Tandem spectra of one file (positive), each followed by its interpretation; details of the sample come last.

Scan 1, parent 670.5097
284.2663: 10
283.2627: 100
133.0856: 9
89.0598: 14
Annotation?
Tentatively CCCCCCCCCCCCCCCC(=O)OCCOCCOCCOCCOCCOCCOCCOCCOCCO or a related isomer (C34H68O11, [M+NH4]+). Class: Fatty Acyls. tR 2.8 min.
Fragment ions: 89.0598 = C4H9O2+ | 133.0856 = C6H13O3+ | 283.2627 = C18H35O2+
Ranked candidates for C34H68O11 [M+NH4]+: CCCCCCCCCCCCCCCC(=O)OCCOCCOCCOCCOCCOCCOCCOCCOCCO (0.56) | not listed (0.44)

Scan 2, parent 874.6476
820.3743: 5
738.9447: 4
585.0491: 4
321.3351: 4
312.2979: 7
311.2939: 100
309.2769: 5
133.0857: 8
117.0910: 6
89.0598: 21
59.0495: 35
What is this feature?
Likely formula C44H88O15 ([M+NH4]+, ion C44H92NO15+). tR 2.9 min.
Fragment ions: 59.0495 = C3H7O+ | 89.0598 = C4H9O2+ | 117.0910 = C6H13O2+ | 133.0857 = C6H13O3+ | 311.2939 = C20H39O2+
Ranked candidates for C44H88O15 [M+NH4]+: CCCCCCCCCCCCCCCCCC(=O)OCCOCCOCCOCCOCCOCCOCCOCCOCCOCCOCCOCCOCCO (in silico) (0.22) | not listed (0.78)

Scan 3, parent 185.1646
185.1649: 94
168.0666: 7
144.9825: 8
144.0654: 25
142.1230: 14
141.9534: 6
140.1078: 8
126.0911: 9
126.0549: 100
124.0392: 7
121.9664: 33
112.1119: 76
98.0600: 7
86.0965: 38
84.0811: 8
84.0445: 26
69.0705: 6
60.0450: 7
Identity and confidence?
Composition C10H21N2O+; not identified further. tR 4.7 min.

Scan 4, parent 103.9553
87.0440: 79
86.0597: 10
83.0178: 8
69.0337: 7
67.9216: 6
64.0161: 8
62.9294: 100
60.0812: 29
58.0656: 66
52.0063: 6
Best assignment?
Formula: undetermined. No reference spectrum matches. tR 5.1 min.

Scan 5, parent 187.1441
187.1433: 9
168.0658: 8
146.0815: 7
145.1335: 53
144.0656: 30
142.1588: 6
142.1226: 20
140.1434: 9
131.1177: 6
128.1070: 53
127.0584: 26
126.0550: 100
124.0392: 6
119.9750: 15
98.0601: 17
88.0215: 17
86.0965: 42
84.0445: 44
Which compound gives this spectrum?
Likely formula C9H18N2O2 ([M+H]+, ion C9H19N2O2+). Class: Carboxylic acids and derivatives. tR 5.8 min.
Fragment ions: 84.0445 = C4H6NO+ (loss of C5H13NO) | 86.0965 = C5H12N+ (loss of C4H7NO2) | 98.0601 = C5H8NO+ (loss of C4H11NO) | 128.1070 = C7H14NO+ (loss of C2H5NO) | 131.1177 = C6H15N2O+ (loss of C3H4O) | 142.1226 = C8H16NO+ (loss of CH3NO) | 145.1335 = C7H17N2O+ (loss of C2H2O) | 187.1433 = precursor
Ranked candidates for C9H18N2O2 [M+H]+: N-(5-acetamidopentyl)acetamide, CC(=O)NCCCCCNC(C)=O (0.23) | not listed (0.77)

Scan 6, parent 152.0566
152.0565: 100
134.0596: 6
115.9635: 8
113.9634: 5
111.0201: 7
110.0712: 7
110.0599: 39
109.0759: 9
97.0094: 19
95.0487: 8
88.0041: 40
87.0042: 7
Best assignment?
Tentative composition C5H6N5O+. The call may need more than this one scan. tR 5.9 min.

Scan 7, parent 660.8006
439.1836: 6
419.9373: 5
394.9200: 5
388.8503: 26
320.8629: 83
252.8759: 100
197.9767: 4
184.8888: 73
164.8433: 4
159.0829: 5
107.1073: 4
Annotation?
Likely inorganic or metal-containing ion. tR 6.0 min.

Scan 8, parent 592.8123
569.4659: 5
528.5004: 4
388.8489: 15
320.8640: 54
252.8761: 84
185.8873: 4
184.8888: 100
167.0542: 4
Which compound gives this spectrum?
Likely inorganic or metal-containing ion. tR 6.1 min.

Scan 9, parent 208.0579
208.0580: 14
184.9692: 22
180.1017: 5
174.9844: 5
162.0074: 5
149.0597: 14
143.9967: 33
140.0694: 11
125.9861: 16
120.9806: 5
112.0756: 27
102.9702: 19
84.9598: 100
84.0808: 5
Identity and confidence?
Composition C8H11NNaO4+; not identified further. This ion alone may not settle the call. Some main peaks are unassigned, so the spectrum may be mixed. tR 6.1 min.

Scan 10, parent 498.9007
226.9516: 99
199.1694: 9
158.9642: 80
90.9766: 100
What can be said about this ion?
Reads as salt cluster ion (C7H3O10F6Na6+). tR 6.2 min.

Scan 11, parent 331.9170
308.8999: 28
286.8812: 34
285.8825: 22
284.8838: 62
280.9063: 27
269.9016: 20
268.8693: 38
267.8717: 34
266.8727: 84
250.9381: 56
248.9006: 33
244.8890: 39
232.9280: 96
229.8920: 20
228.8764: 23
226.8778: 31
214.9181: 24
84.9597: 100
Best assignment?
Likely inorganic or metal-containing ion. tR 6.4 min.

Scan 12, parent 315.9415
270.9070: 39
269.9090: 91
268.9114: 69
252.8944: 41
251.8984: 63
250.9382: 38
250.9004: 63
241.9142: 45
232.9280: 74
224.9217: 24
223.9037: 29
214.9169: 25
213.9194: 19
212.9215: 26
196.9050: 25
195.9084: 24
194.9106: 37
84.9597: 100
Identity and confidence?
Likely inorganic or metal-containing ion. tR 6.4 min.

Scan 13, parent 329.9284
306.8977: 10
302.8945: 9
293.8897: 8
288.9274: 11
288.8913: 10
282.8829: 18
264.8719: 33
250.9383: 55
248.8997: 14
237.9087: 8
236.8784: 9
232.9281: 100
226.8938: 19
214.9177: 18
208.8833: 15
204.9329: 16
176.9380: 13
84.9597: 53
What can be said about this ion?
Likely inorganic or metal-containing ion. tR 6.4 min.

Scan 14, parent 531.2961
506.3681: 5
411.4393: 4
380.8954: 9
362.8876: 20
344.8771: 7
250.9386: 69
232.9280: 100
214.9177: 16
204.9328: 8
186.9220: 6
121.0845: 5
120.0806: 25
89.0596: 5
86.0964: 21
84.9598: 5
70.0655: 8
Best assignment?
Small ions: 120.0806 C8H10N+, 89.0596 C4H9O2+, 86.0964 C5H12N+, 70.0655 C4H8N+. Possible markers: 120.0806 (phenylalanine immonium), 86.0964 (leucine or isoleucine immonium). Formula: undetermined. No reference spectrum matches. tR 6.5 min.

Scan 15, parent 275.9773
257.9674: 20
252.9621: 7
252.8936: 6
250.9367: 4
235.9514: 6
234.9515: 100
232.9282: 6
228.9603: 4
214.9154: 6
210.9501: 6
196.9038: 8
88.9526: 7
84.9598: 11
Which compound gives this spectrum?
Likely inorganic or metal-containing ion. tR 6.6 min.

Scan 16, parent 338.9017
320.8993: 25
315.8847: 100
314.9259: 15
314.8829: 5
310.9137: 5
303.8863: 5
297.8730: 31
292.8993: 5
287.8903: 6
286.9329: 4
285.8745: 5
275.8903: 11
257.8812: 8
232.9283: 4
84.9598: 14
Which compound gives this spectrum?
Likely inorganic or metal-containing ion. tR 6.7 min.

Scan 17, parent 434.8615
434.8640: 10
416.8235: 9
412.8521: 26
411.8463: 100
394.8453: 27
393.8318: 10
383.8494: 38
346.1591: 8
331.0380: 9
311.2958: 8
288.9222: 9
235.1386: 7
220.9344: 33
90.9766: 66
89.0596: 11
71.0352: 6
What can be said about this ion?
Likely inorganic or metal-containing ion. tR 7.0 min.

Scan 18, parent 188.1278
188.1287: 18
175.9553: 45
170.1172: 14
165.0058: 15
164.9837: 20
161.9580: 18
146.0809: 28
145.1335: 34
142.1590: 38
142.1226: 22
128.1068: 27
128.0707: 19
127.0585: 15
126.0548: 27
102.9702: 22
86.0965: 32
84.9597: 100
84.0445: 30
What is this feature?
Likely formula C9H17NO3 ([M+H]+, ion C9H18NO3+). Some main peaks are unassigned, so the spectrum may be mixed. tR 7.3 min.

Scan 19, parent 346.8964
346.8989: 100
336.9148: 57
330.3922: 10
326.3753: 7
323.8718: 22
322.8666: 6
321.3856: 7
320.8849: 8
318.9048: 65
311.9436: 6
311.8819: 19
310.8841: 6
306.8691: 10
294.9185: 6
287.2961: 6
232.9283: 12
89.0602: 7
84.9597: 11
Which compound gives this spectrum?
Likely inorganic or metal-containing ion. tR 7.3 min.

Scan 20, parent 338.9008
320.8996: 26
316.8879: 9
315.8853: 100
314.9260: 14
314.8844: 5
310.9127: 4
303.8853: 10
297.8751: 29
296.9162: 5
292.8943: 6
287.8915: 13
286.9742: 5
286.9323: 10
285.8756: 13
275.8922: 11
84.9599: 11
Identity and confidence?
Likely inorganic or metal-containing ion. tR 7.8 min.

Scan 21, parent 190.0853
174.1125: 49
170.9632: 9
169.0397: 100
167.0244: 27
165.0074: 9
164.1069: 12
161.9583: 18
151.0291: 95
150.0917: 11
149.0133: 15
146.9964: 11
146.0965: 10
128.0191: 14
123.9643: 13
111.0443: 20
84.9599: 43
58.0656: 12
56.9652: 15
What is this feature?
Small ions: 150.0917 C9H12NO+, 146.0965 C10H12N+, 111.0443 C6H7O2+, 58.0656 C3H8N+. Formula: undetermined. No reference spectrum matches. tR 7.9 min.

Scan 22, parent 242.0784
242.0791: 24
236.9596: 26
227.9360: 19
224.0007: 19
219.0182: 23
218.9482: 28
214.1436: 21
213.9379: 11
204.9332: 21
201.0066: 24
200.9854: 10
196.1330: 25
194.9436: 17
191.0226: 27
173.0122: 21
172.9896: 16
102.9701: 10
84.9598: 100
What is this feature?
Tentative composition C12H13NNaO3+. This ion alone may not settle the call. Some main peaks are unassigned, so the spectrum may be mixed. tR 8.0 min.

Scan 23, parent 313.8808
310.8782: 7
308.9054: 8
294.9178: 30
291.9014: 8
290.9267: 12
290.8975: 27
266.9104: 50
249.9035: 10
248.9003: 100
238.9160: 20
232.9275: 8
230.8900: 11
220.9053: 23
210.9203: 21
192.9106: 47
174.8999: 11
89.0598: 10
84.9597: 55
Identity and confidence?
Likely inorganic or metal-containing ion. tR 8.1 min.

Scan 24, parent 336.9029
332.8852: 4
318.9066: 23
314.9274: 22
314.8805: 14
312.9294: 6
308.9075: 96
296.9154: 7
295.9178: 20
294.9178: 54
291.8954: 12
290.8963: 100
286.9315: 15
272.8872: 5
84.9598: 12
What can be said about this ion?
Likely inorganic or metal-containing ion. tR 8.3 min.

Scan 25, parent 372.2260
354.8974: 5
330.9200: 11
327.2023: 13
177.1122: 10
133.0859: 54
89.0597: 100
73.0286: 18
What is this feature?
Small ions: 133.0859 C6H13O3+, 89.0597 C4H9O2+, 73.0286 C3H5O2+. Possible markers: 133.0859 (polyethylene glycol unit), 89.0597 (polyethylene glycol unit). Formula: undetermined. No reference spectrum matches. tR 8.6 min.

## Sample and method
Mass spectrometer: Q Exactive
Study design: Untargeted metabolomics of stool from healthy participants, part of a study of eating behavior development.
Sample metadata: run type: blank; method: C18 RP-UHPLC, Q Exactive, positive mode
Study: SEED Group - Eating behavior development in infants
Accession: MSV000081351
